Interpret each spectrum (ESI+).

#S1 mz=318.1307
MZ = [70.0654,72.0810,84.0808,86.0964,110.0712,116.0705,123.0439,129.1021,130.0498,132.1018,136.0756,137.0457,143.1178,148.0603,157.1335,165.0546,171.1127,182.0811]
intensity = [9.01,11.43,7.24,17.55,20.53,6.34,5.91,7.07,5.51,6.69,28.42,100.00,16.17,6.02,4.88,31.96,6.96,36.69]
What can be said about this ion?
Small ions: 130.0498 C5H8NO3+, 116.0705 C5H10NO2+, 86.0964 C5H12N+, 84.0808 C5H10N+, 72.0810 C4H10N+, 70.0654 C4H8N+. Observed at 0.4 min.

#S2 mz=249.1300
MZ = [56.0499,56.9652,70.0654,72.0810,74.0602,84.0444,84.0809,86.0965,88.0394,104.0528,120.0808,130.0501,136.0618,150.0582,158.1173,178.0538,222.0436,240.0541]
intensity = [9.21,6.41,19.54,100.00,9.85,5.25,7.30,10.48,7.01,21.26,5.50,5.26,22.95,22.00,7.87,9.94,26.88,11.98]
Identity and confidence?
No confident match or formula. Observed at 0.5 min.

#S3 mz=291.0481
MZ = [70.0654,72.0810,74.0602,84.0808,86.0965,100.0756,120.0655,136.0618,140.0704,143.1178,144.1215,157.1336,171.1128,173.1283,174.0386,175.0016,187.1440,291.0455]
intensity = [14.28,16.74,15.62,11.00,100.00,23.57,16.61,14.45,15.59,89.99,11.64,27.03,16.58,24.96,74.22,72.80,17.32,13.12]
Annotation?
Tentative composition C10H12KN4O4+. Another ion of the same compound would help confirm this. Observed at 0.4 min.

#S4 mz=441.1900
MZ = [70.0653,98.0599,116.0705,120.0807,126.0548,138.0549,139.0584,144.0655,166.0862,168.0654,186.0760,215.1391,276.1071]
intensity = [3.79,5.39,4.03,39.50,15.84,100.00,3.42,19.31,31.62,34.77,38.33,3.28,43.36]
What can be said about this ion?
Small ions: 144.0655 C6H10NO3+, 120.0807 C8H10N+. Observed at 0.5 min.

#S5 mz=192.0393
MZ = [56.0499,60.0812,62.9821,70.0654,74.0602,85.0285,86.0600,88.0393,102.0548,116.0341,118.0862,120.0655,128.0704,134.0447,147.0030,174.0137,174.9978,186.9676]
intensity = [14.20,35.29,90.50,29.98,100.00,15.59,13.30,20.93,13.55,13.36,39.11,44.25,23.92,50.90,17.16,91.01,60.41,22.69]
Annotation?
Tentative composition C4H12NNaO4P+. Another ion of the same compound would help confirm this. Observed at 0.3 min.

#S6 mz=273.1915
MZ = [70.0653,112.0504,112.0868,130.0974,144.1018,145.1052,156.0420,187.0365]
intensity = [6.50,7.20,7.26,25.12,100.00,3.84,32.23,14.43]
assignment = ["C4H8N+","C4H6N3O+","C5H10N3+","C5H12N3O+","C7H14NO2+","","",""]
Best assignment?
Tentative composition C12H25N4O3+. Estimated probability 0.51. Observed at 0.3 min.

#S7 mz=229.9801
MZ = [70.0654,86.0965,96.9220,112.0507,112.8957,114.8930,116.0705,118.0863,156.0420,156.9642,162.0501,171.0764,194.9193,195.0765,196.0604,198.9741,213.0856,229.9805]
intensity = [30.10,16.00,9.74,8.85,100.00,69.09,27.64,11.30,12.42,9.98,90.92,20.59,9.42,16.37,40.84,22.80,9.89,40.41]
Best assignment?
No confident match or formula. Observed at 0.3 min.

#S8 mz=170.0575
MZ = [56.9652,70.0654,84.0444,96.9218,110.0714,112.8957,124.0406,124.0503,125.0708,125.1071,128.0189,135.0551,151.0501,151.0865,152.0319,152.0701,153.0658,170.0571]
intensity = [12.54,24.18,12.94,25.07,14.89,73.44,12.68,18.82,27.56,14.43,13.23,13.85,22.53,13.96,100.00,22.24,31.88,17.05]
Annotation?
Ion formula C4H13NO4P+; adduct and structure open. A better scan would help confirm this. Much of the strong signal is not assigned to this ion. Observed at 0.3 min.

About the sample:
Source given for the study: environmental samples
Acquired on: Q Exactive
Preparation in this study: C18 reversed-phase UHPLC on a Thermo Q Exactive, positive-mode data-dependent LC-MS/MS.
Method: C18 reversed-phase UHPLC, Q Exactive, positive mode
Dataset: EMP 500 Metabolomics
